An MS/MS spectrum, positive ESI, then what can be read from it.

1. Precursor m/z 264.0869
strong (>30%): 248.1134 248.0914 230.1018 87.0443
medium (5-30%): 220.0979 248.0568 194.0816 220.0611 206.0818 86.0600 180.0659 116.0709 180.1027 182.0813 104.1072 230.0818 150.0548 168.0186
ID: Losses from the precursor: CO2 to 220.0979. Fragments with one fitting formula: 116.0709 C5H10NO2+, 87.0443 C4H7O2+, 86.0600 C4H8NO+. Observed at 0.5 min.

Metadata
Organism: Homo sapiens
MS platform: Q Exactive
Study design: Swab samples from skin, nasal cavity, saliva and stool of a single patient with a Staphylococcus aureus device infection were profiled by untargeted metabolomics during bacteriophage therapy added to antibiotics. The design follows the patient over time to see whether metabolite profiles change during therapy.
Treatment: bacteriophage therapy with antibiotics
Time: day 18
Extract: ethanol-water (1:1)
Method: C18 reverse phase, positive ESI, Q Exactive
Clinical group: Staphylococcus aureus device infection
Material: nasal cavity swab
Study: Bacteriophage
Repository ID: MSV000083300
